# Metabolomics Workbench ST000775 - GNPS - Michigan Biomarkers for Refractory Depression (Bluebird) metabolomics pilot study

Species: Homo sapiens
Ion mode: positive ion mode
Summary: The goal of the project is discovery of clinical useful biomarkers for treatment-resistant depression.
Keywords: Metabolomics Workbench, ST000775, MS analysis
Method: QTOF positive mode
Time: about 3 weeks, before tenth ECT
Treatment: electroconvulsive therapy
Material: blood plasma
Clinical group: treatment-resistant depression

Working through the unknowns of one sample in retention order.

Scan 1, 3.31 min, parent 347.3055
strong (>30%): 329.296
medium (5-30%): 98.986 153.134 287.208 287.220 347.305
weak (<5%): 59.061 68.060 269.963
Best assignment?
Mass differences fit H2O to 329.296. Formula candidates: C22H39N2O+ (45% of fragment height). The first would be C22H38N2O as [M+H]+. If C22H39N2O+: fragment formulas: 329.296 C22H37N2+, 59.061 C2H7N2+.

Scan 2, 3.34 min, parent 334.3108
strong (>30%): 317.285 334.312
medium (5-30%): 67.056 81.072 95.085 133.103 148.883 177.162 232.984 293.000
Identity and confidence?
The ion is C22H40NO+. A better scan would help confirm this. Estimated probability 0.92.
Assigned peaks: 334.312 precursor; 317.285 C22H37O+ (NH3 lost); 95.085 C7H11+

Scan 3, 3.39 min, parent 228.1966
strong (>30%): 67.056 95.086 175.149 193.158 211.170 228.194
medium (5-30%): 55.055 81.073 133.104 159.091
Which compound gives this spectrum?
Mass differences fit NH3 to 211.170. Formula candidates: C13H26NO2+ (38% of fragment height). The first would be C13H25NO2 as [M+H]+. If C13H26NO2+: fragments: 211.170 C13H23O2+, 193.158 C13H21O+, 175.149 C13H19+, 95.086 C7H11+.

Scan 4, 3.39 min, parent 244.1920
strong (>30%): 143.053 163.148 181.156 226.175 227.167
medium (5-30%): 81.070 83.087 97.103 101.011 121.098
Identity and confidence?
Fragments with one fitting formula: 81.070 C6H9+.

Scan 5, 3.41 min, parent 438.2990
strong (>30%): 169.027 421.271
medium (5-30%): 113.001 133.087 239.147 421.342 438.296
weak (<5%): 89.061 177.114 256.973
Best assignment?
Formula candidates: C21H45NO6P+ (63% of fragment height). If C21H45NO6P+: main product ions: 421.271 C21H42O6P+, 169.027 C4H10O5P+, 113.001 CH6O4P+.

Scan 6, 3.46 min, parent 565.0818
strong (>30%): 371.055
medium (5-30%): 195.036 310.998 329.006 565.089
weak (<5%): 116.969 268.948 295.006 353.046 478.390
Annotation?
Formula candidates: C16H27N2O16P2+ (90% of fragment height).

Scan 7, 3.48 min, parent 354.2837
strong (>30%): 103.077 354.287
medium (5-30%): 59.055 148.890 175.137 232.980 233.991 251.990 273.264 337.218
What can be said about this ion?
Best ion formula, uncertain: C17H40NO6+. A better scan would help confirm this.

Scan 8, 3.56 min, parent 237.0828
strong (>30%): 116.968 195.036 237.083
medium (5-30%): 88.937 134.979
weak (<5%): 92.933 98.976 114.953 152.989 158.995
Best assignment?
Reads as calcium adduct ion (CaC8H21O3S+). Estimated probability 0.93.

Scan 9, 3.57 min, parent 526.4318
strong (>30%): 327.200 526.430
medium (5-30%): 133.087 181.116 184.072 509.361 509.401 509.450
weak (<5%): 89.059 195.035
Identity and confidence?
The ion is C27H60NO8+. A better scan would help confirm this.

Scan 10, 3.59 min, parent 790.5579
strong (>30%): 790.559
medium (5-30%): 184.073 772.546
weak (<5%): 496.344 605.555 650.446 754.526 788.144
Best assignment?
Best ion formula, uncertain: C42H81NO10P+. Class: Glycerophospholipids. Estimated probability 0.90.
Assigned peaks: 790.559 precursor; 772.546 C42H79NO9P+ (H2O lost); 184.073 C5H15NO4P+

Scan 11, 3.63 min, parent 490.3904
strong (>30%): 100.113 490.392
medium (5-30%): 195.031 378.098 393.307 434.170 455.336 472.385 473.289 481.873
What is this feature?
Best ion formula, uncertain: C30H52NO4+. A better scan would help confirm this.

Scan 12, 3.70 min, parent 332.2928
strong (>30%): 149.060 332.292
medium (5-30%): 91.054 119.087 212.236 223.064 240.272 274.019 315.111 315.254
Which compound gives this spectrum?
Best ion formula, uncertain: C20H39NNaO+. This ion alone may not settle the call.

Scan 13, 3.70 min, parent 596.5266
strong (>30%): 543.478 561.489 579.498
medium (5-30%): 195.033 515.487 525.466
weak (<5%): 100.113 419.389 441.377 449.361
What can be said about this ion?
Best ion formula, uncertain: C36H70NO5+. Estimated probability 0.76.
Assigned peaks: 579.498 C36H67O5+ (NH3 lost); 561.489 C36H65O4+ (H2O + NH3 lost); 543.478 C36H63O3+ (2 H2O + NH3 lost); 525.466 C36H61O2+ (H9NO3 lost)

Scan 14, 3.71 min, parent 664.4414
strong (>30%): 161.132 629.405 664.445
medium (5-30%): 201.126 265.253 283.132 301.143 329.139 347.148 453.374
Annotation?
Best ion formula, uncertain: C37H62NO9+. Estimated probability 0.64.
Assigned peaks: 664.445 precursor; 629.405 C37H57O8+ (H2O + NH3 lost); 453.374 C31H49O2+; 347.148 C19H23O6+; 329.139 C19H21O5+; 301.143 C18H21O4+; 283.132 C18H19O3+; 265.253 C18H33O+

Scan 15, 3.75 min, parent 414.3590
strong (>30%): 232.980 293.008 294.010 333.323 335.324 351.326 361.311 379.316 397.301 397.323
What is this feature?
Best ion formula, uncertain: C24H48NO4+.

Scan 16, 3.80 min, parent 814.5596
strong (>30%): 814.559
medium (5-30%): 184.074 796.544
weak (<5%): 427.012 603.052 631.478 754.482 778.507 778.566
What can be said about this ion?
Best ion formula, uncertain: C44H81NO10P+. A better scan would help confirm this.

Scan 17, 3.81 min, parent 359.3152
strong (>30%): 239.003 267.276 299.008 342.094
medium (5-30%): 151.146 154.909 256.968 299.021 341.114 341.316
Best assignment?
Best ion formula, uncertain: C21H43O4+. A better scan would help confirm this.

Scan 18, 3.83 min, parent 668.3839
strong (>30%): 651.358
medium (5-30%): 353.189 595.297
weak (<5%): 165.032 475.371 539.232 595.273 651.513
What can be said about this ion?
Mass differences fit NH3 to 651.358. Formula candidates: C35H60NO7P2+ (87% of fragment height).

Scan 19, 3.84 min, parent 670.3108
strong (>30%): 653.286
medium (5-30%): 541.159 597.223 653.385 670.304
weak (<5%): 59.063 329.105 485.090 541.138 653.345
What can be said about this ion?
Mass differences fit NH3 to 653.286. Formula candidates: C36H45N3NaO8+ (60% of fragment height).

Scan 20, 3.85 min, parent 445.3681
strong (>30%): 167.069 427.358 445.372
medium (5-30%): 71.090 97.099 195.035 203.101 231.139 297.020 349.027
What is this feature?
Mass differences fit H2O to 427.358.

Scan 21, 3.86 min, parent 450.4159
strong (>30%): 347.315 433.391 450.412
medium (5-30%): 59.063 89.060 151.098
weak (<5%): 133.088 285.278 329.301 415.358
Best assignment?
Best ion formula, uncertain: C25H56NO5+. Estimated probability 0.61.
Assigned peaks: 450.412 precursor; 433.391 C25H53O5+ (NH3 lost); 347.315 C20H43O4+ (C5H13NO lost); 151.098 C6H15O4+

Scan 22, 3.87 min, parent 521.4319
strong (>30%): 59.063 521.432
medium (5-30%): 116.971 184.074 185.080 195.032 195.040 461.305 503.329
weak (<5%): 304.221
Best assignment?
The ion is C31H57N2O4+. This ion alone may not settle the call.

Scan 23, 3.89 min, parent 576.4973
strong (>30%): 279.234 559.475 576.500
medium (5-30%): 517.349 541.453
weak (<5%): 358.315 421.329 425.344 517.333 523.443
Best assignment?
Formula candidates: C36H66NO4+ (44% of fragment height). The first would be C36H62O4 as [M+NH4]+. If C36H66NO4+: fragment formulas: 559.475 C36H63O4+, 279.234 C18H31O2+.

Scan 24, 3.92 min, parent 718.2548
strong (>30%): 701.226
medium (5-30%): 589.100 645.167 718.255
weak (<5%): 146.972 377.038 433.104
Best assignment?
Formula candidates: C29H45NNaO18+ (95% of fragment height).

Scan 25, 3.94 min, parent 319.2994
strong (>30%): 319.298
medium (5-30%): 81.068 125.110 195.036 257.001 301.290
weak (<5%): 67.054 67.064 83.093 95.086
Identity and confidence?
Mass differences fit H2O to 301.290. Fragments with one fitting formula: 95.086 C7H11+, 67.054 C5H7+.

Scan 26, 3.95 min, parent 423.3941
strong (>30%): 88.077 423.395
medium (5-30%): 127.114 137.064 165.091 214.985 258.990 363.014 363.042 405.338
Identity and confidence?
Fragments with one fitting formula: 88.077 C4H10NO+. Formula candidates: C26H51N2O2+ (33% of fragment height).

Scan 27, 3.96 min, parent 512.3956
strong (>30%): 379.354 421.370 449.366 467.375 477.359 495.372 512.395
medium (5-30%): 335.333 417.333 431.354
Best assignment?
Mass differences fit NH3 to 495.372, H2O + NH3 to 477.359, CH3NO to 467.375.

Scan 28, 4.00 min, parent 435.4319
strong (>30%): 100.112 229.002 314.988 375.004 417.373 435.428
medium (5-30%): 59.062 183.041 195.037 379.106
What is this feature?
Fragments with one fitting formula: 100.112 C6H14N+.

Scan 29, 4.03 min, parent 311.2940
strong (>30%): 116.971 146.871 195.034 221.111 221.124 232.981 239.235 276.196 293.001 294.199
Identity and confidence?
Unassigned.

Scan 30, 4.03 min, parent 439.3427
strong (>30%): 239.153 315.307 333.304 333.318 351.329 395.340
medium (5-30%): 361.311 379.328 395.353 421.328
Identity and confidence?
Best ion formula, uncertain: C26H47O5+. A better scan would help confirm this.
